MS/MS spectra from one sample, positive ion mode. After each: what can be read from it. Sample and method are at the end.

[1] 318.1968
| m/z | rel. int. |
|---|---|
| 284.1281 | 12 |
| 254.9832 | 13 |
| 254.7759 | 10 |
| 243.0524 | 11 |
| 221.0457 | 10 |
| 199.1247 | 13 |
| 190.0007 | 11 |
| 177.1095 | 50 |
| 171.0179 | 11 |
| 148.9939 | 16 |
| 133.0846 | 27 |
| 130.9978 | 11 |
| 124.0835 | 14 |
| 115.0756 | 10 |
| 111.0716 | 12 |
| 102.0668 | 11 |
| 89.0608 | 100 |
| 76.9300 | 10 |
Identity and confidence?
Fragments with one fitting formula: 102.0668 C3H8N3O+, 89.0608 C4H9O2+. Possible markers: 89.0608 (polyethylene glycol unit). No confident formula. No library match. Retention time: 4.5 min.

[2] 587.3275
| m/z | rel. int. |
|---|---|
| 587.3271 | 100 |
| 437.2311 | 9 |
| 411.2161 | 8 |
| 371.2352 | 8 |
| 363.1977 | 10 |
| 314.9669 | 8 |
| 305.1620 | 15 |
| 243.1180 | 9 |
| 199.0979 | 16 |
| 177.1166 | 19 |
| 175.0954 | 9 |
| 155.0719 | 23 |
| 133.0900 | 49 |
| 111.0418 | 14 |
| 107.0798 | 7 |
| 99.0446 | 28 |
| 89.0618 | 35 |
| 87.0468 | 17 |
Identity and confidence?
Ion formula probably C26H51O14+. A better scan would help confirm this. Retention time: 4.3 min.

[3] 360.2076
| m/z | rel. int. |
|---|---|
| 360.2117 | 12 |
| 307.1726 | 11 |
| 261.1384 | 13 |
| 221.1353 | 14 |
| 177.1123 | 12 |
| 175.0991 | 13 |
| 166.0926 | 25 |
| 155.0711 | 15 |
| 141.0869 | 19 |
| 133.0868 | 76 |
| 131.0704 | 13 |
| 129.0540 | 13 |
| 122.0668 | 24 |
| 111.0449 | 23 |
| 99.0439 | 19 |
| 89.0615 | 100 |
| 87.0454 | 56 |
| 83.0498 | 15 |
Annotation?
Fragments with one fitting formula: 133.0868 C6H13O3+, 111.0449 C6H7O2+, 87.0454 C4H7O2+, 83.0498 C5H7O+. Possible markers: 133.0868 (polyethylene glycol unit). No confident formula. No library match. Retention time: 4.5 min.

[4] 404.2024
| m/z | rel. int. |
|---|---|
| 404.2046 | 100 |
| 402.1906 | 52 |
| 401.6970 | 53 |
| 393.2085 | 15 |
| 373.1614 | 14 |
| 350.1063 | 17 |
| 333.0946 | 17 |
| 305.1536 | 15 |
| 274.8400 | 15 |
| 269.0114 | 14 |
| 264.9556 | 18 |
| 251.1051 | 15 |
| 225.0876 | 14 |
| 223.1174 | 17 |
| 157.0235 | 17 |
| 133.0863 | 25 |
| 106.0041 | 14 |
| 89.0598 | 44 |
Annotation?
Neutral losses: CH5N to 373.1614. Fragments with one fitting formula: 89.0598 C4H9O2+. Possible markers: 89.0598 (polyethylene glycol unit). No confident formula. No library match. Retention time: 4.5 min.

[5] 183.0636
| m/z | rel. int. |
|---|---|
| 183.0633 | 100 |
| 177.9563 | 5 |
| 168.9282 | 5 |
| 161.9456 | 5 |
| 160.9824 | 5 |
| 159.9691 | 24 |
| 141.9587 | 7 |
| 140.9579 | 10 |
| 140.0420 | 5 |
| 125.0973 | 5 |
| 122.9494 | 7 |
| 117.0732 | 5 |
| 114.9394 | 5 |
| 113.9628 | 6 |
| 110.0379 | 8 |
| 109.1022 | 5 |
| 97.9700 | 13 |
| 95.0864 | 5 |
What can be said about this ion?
Reads as inorganic or metal-containing ion. A better scan would help confirm this. Retention time: 4.2 min.

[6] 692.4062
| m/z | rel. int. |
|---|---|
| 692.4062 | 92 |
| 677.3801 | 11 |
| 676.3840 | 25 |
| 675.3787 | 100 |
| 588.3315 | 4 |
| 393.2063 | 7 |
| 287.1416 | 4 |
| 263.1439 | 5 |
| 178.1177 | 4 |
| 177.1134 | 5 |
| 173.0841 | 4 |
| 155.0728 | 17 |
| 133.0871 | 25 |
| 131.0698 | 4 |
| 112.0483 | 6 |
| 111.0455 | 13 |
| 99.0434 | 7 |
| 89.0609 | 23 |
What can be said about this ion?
Ion formula probably C30H62NO16+. Another ion of the same compound would help confirm this. Retention time: 4.5 min.

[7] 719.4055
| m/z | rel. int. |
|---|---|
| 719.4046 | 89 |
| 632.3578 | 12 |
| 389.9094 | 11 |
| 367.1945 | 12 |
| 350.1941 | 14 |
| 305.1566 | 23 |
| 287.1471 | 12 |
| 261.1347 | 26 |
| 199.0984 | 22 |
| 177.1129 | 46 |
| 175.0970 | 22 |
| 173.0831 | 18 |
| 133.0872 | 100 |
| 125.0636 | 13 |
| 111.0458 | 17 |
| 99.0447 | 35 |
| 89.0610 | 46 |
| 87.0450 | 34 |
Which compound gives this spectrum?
Fragments with one fitting formula: 133.0872 C6H13O3+, 99.0447 C5H7O2+, 89.0610 C4H9O2+, 87.0450 C4H7O2+. Possible markers: 133.0872 (polyethylene glycol unit), 89.0610 (polyethylene glycol unit). No confident formula. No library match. Retention time: 4.5 min.

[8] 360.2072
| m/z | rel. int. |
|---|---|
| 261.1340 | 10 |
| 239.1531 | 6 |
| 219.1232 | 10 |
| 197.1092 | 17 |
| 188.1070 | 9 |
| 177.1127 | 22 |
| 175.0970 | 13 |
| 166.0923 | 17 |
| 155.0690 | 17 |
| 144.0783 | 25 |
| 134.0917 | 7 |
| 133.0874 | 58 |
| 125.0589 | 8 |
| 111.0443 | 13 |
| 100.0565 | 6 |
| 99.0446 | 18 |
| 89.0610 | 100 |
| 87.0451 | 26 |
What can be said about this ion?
Fragments with one fitting formula: 133.0874 C6H13O3+, 89.0610 C4H9O2+, 87.0451 C4H7O2+. Possible markers: 133.0874 (polyethylene glycol unit), 89.0610 (polyethylene glycol unit). No confident formula. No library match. Retention time: 4.5 min.

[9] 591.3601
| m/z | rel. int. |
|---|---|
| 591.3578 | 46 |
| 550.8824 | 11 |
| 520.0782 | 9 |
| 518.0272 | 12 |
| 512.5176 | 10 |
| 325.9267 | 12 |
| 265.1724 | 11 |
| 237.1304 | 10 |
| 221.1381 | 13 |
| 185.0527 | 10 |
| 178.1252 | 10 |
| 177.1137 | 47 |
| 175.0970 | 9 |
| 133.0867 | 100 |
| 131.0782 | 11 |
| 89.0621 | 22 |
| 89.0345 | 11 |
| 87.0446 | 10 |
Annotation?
Likely HO-PEG13-OH, OCCOCCOCCOCCOCCOCCOCCOCCOCCOCCOCCOCCOCCO (C26H54O14, [M+H]+). Retention time: 4.4 min.
Peak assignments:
  87.0446 C4H7O2+
  133.0867 C6H13O3+
  175.0970 C8H15O4+
  177.1137 C8H17O4+
  591.3578 C26H55O14+ (precursor)
Structure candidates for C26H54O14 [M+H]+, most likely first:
  83% HO-PEG13-OH, OCCOCCOCCOCCOCCOCCOCCOCCOCCOCCOCCOCCOCCO
  17% something else

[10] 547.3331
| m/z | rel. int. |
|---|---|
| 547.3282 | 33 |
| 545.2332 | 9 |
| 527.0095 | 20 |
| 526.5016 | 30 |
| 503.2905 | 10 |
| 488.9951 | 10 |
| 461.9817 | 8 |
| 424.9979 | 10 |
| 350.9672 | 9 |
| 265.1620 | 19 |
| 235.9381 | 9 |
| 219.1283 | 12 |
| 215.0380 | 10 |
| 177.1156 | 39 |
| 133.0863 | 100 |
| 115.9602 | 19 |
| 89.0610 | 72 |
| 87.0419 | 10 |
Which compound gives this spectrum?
Likely dodecaethylene glycol, OCCOCCOCCOCCOCCOCCOCCOCCOCCOCCOCCOCCO (C24H50O13, [M+H]+). Retention time: 4.3 min.
Peak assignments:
  89.0610 C4H9O2+
  133.0863 C6H13O3+
Structure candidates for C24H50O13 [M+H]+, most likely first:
  83% dodecaethylene glycol, OCCOCCOCCOCCOCCOCCOCCOCCOCCOCCOCCOCCO
  17% something else

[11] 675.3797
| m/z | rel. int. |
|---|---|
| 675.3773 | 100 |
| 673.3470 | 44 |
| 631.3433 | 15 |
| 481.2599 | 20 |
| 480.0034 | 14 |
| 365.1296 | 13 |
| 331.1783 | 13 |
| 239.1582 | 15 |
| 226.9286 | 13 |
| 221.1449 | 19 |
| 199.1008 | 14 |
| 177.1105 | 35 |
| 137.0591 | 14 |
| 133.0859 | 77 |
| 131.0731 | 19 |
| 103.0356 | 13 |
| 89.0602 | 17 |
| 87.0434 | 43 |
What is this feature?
Fragments with one fitting formula: 89.0602 C4H9O2+. Possible markers: 89.0602 (polyethylene glycol unit). No confident formula. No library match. Retention time: 4.5 min.

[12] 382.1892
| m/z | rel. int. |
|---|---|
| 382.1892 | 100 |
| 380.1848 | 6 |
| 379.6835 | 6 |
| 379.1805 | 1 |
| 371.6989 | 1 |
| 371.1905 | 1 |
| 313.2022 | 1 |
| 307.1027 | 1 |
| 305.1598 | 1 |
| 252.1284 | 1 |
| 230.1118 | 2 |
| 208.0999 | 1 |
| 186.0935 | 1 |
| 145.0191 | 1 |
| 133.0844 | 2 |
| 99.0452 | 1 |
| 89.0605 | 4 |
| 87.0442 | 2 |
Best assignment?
Fragments with one fitting formula: 99.0452 C5H7O2+, 89.0605 C4H9O2+, 87.0442 C4H7O2+. Possible markers: 89.0605 (polyethylene glycol unit). No confident formula. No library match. Retention time: 4.5 min.

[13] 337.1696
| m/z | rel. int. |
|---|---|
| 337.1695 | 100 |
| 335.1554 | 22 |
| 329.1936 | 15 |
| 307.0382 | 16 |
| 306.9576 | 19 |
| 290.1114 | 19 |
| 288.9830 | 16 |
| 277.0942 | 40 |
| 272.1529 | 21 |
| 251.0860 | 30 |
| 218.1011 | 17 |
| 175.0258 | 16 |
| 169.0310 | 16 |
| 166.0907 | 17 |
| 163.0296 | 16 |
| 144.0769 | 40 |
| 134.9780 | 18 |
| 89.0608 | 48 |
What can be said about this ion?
Fragments with one fitting formula: 144.0769 C5H10N3O2+, 89.0608 C4H9O2+. Possible markers: 89.0608 (polyethylene glycol unit). No confident formula. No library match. Retention time: 4.5 min.

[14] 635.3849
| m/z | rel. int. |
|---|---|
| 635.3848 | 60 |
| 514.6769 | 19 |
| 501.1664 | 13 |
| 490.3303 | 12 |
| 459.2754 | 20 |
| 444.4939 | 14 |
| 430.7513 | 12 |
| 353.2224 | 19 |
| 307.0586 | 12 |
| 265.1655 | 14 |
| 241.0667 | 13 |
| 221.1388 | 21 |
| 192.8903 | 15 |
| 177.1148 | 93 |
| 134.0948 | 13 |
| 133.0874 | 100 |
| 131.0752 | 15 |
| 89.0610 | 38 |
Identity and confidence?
Likely HO-PEG14-OH, OCCOCCOCCOCCOCCOCCOCCOCCOCCOCCOCCOCCOCCOCCO (C28H58O15, [M+H]+). Retention time: 4.5 min.

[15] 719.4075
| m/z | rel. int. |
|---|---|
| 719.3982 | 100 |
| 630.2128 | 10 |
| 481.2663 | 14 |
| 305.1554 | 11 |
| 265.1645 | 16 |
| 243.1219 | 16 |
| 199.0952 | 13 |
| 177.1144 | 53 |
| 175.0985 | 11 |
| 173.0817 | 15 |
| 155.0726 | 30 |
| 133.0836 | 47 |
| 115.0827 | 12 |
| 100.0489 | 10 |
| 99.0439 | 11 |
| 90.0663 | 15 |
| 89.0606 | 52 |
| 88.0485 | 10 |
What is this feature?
Fragments with one fitting formula: 89.0606 C4H9O2+. Possible markers: 89.0606 (polyethylene glycol unit). No confident formula. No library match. Retention time: 4.6 min.

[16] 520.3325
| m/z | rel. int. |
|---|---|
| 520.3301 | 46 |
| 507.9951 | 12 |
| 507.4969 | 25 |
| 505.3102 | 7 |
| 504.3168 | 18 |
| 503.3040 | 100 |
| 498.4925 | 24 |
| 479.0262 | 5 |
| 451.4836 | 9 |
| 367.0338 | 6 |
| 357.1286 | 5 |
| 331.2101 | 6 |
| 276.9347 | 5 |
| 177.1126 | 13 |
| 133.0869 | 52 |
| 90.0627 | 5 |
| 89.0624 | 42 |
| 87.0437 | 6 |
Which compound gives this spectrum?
Ion formula C22H50NO12+; adduct and structure open. Retention time: 4.2 min.

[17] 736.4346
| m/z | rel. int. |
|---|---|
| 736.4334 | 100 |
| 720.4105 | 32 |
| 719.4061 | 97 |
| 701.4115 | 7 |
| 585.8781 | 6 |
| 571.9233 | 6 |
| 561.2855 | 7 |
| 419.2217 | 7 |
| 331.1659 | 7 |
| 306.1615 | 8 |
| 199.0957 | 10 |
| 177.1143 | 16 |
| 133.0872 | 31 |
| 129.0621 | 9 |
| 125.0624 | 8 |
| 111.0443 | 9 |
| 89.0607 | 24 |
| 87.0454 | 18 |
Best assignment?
Fragments with one fitting formula: 133.0872 C6H13O3+, 89.0607 C4H9O2+, 87.0454 C4H7O2+. Possible markers: 133.0872 (polyethylene glycol unit), 89.0607 (polyethylene glycol unit). No confident formula. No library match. Retention time: 4.5 min.

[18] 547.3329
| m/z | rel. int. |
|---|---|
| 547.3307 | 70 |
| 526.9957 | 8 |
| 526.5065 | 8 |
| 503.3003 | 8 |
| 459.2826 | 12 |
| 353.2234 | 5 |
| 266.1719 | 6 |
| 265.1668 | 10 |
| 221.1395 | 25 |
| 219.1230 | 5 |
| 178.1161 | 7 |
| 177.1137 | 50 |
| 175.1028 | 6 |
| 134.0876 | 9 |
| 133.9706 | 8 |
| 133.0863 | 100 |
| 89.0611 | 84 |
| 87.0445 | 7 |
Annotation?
Fragments with one fitting formula: 89.0611 C4H9O2+, 87.0445 C4H7O2+. Possible markers: 89.0611 (polyethylene glycol unit). No confident formula. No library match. Retention time: 4.3 min.

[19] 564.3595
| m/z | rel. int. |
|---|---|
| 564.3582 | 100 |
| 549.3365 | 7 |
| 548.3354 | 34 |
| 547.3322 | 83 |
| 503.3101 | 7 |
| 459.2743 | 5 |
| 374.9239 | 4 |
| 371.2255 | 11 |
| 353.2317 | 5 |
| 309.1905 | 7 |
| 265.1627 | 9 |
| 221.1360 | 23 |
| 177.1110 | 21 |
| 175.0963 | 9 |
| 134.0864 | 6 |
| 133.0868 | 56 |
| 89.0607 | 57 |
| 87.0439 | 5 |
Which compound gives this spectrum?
Fragments with one fitting formula: 133.0868 C6H13O3+, 89.0607 C4H9O2+, 87.0439 C4H7O2+. Possible markers: 133.0868 (polyethylene glycol unit), 89.0607 (polyethylene glycol unit). No confident formula. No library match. Retention time: 4.3 min.

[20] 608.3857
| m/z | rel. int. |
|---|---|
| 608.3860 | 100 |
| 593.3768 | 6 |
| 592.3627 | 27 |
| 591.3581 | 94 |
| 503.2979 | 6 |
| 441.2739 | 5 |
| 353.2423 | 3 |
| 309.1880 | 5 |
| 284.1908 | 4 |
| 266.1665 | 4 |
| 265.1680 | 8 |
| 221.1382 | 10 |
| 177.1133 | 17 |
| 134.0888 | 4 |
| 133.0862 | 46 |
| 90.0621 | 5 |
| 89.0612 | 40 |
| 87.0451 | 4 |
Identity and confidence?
Ion formula C26H58NO14+; adduct and structure open. A better scan would help confirm this. Retention time: 4.4 min.

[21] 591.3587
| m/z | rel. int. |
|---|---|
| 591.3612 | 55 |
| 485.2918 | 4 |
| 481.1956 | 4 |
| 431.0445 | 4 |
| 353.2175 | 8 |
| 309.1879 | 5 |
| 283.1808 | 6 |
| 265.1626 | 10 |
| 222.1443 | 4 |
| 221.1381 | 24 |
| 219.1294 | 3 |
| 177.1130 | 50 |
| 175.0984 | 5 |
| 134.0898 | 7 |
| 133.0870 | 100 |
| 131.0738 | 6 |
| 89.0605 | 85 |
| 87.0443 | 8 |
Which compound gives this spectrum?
Likely HO-PEG13-OH, OCCOCCOCCOCCOCCOCCOCCOCCOCCOCCOCCOCCOCCO (C26H54O14, [M+H]+). Retention time: 4.4 min.
Peak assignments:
  87.0443 C4H7O2+
  89.0605 C4H9O2+
  133.0870 C6H13O3+
  175.0984 C8H15O4+
  177.1130 C8H17O4+
  309.1879 C21H25O2+
  353.2175 C16H33O8+
  591.3612 C26H55O14+ (precursor)
Structure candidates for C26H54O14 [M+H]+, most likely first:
  72% HO-PEG13-OH, OCCOCCOCCOCCOCCOCCOCCOCCOCCOCCOCCOCCOCCO
  28% something else

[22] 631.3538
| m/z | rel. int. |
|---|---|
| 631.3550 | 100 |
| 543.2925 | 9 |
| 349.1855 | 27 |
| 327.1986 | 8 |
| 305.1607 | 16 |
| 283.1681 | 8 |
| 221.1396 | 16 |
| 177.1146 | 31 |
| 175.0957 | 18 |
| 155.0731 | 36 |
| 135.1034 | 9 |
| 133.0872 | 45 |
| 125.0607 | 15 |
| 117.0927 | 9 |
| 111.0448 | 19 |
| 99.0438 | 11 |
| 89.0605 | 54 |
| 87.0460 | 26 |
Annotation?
Ion formula probably C28H55O15+. A better scan would help confirm this. Retention time: 4.4 min.

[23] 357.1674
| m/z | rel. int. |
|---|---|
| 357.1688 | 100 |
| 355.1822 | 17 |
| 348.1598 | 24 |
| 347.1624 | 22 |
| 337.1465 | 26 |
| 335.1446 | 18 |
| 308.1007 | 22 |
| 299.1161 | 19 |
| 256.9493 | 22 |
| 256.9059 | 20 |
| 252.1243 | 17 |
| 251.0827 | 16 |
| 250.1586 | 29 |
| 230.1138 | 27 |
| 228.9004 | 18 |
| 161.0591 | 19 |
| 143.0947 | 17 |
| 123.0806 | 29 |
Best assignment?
Ion formula probably C19H26NaO5+. Some main peaks are unassigned, so the spectrum may be mixed. Retention time: 4.5 min.

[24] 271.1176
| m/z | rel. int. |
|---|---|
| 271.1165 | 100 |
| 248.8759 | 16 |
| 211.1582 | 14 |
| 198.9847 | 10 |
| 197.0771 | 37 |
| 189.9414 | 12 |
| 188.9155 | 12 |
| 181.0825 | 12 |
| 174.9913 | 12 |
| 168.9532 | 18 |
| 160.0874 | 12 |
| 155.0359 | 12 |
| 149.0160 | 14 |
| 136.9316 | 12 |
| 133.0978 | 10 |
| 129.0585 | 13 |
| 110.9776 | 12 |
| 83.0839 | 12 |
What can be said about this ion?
Fragments with one fitting formula: 160.0874 C9H10N3+, 133.0978 C5H13N2O2+. No confident formula. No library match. Retention time: 4.2 min.

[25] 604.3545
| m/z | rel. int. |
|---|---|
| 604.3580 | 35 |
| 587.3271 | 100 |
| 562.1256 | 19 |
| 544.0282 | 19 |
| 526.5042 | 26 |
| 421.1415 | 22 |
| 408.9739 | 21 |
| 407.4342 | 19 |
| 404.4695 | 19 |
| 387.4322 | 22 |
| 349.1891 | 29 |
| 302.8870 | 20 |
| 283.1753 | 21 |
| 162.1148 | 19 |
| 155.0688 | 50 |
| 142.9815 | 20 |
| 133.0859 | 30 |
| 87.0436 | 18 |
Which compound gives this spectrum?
Ion formula C26H54NO14+; adduct and structure open. A better scan would help confirm this. Retention time: 4.3 min.

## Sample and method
Sample origin: Mus musculus
Instrument: maXis 4G
Preparation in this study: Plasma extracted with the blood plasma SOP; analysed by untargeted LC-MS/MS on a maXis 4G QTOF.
Group: specific-pathogen-free mouse
Title: Nobel twin study blood plasma
